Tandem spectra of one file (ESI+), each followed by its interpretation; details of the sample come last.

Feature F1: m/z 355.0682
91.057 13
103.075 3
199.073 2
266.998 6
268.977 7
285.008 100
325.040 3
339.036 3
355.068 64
Likely siloxane background ion. (p = 0.95). It comes off at 81 s.

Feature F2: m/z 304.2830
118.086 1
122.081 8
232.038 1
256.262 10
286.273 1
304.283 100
[M+H]+ of C17H37NO3; a weak lead is N,N-bis(2-hydroxyethyl)tridecan-1-amine oxide, CCCCCCCCCCCCC[N+]([O-])(CCO)CCO or something close to it. Class: Organonitrogen compounds. (p = 0.52). It comes off at 90 s.
Assigned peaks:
- m/z 304.283 C17H38NO3+ precursor
- m/z 286.273 C17H36NO2+
- m/z 256.262 C16H34NO+
- m/z 122.081 C4H12NO3+
- m/z 118.086 C5H12NO2+
Structure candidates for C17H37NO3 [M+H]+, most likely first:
- N,N-bis(2-hydroxyethyl)tridecan-1-amine oxide, CCCCCCCCCCCCC[N+]([O-])(CCO)CCO: 0.39
- not listed: 0.61

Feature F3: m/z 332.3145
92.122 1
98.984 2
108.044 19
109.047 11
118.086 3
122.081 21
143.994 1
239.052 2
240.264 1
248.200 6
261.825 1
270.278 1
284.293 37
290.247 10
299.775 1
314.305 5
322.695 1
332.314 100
Losses from the precursor: H2O to 314.305. Formula candidates: C19H42NO3+ (score 0.89, explains 53%). If right, neutral C19H41NO3, [M+H]+. Under C19H42NO3+: assigned ions: 314.305 C19H40NO2+, 284.293 C18H38NO+, 122.081 C4H12NO3+, 118.086 C5H12NO2+. It comes off at 65 s.

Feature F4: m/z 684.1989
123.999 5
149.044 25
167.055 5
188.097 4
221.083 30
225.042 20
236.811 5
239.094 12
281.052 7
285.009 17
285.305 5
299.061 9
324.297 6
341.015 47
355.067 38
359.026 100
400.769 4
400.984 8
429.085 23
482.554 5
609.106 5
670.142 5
Likely siloxane background ion. (p = 0.95). It comes off at 94 s.

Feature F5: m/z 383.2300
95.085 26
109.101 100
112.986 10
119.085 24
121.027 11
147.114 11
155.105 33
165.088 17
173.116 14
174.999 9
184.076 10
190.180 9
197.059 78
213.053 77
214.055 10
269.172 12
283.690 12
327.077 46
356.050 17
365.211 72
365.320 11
Small ions: 119.085 C9H11+, 109.101 C8H13+, 95.085 C7H11+. Formula candidates: C23H31N2O3+ (score 0.29, explains 50%). It comes off at 39 s.

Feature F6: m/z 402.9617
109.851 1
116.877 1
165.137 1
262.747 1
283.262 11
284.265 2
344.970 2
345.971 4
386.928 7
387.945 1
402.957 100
Likely inorganic or metal-containing ion. This scan alone may not settle the call. (p = 0.78). It comes off at 58 s.

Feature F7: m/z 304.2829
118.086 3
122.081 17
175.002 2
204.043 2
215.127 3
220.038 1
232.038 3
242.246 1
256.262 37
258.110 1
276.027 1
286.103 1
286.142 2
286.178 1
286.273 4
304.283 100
[M+H]+ of C17H37NO3; a weak lead is N,N-bis(2-hydroxyethyl)tridecan-1-amine oxide, CCCCCCCCCCCCC[N+]([O-])(CCO)CCO or something close to it. Class: Organonitrogen compounds. (p = 0.66). It comes off at 25 s.
Assigned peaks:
- m/z 304.283 C17H38NO3+ precursor
- m/z 286.273 C17H36NO2+
- m/z 256.262 C16H34NO+
- m/z 122.081 C4H12NO3+
- m/z 118.086 C5H12NO2+
Structure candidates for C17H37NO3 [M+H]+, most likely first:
- N,N-bis(2-hydroxyethyl)tridecan-1-amine oxide, CCCCCCCCCCCCC[N+]([O-])(CCO)CCO: 0.66
- CC(C)CCCCCCCCCC[N+]([O-])(CCO)CCO (in silico): 0.03
- not listed: 0.31

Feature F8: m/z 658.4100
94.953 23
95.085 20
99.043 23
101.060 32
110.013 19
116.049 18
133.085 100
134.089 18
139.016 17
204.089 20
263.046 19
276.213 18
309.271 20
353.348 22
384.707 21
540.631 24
Small ions: 133.085 C6H13O3+, 116.049 C8H6N+, 101.060 C5H9O2+, 95.085 C7H11+. It comes off at 35 s.

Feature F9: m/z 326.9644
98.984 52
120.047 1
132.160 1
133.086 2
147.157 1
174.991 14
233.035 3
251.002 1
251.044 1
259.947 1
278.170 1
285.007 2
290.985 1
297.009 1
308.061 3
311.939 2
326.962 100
Formula candidates: C8H9O10P2+ (score 0.11, explains 46%). It comes off at 91 s.

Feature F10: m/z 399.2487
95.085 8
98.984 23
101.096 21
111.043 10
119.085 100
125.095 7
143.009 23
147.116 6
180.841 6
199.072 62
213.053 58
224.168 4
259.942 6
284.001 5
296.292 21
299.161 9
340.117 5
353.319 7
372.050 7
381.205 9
Tentatively Tri(butoxyethyl)phosphate, CCCCOCCOP(=O)(OCCOCCCC)OCCOCCCC (C18H39O7P, [M+H]+). Class: Organic phosphoric acids and derivatives. (p = 0.61). It comes off at 55 s.
Assigned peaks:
- m/z 199.072 C6H16O5P+
- m/z 147.116 C11H15+
- m/z 143.009 C2H8O5P+
- m/z 125.095 C8H13O+
- m/z 119.085 C9H11+
- m/z 111.043 C6H7O2+
- m/z 101.096 C6H13O+
- m/z 98.984 H4O4P+
- m/z 95.085 C7H11+
Structure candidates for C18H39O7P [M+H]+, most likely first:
- Tri(butoxyethyl)phosphate, CCCCOCCOP(=O)(OCCOCCCC)OCCOCCCC: 0.61
- tris[1-(2-methylpropoxy)ethyl] phosphate, CC(C)COC(C)OP(=O)(OC(C)OCC(C)C)OC(C)OCC(C)C: 0.05
- tris[2-(2-methylpropoxy)ethyl] phosphate, CC(C)COCCOP(=O)(OCCOCC(C)C)OCCOCC(C)C: 0.03
- not listed: 0.31

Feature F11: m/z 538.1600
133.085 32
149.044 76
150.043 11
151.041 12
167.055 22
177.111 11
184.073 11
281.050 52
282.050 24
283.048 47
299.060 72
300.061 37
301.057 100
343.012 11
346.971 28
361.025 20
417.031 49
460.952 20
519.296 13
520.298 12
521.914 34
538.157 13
Small ions: 133.085 C6H13O3+. It comes off at 30 s.

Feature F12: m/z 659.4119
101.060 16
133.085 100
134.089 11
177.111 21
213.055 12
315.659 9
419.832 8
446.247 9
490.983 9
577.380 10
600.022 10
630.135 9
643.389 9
Small ions: 133.085 C6H13O3+, 101.060 C5H9O2+. It comes off at 34 s.

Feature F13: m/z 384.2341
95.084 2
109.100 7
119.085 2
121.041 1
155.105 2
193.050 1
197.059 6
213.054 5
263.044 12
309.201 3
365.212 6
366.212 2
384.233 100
Small ions: 119.085 C9H11+, 109.100 C8H13+. It comes off at 37 s.

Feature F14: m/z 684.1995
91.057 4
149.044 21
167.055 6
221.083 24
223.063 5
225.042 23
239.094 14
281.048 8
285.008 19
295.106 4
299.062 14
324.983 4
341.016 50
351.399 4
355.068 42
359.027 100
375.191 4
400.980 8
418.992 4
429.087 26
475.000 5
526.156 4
Likely siloxane background ion. (p = 0.95). It comes off at 27 s.

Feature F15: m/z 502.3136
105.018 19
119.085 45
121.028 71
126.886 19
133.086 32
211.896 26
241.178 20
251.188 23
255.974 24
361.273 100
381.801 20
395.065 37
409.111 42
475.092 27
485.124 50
Tentative composition C29H44NO6+. (p = 0.53). It comes off at 83 s.
Assigned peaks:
- m/z 361.273 C23H37O3+
- m/z 241.178 C14H25O3+
- m/z 121.028 C7H5O2+
- m/z 119.085 C9H11+
- m/z 105.018 C3H5O4+

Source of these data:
Organism or sample type: Homo sapiens
MS platform: LTQ Orbitrap Velos
Preparation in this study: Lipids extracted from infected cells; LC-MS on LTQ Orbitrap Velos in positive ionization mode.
Sample metadata: dose: MOI 5; treatment: icSARS-CoV infection; time: 0 h post-infection; material: cells; method: lipidomics, positive ionization, LTQ Orbitrap Velos; strain: 2B4
Project: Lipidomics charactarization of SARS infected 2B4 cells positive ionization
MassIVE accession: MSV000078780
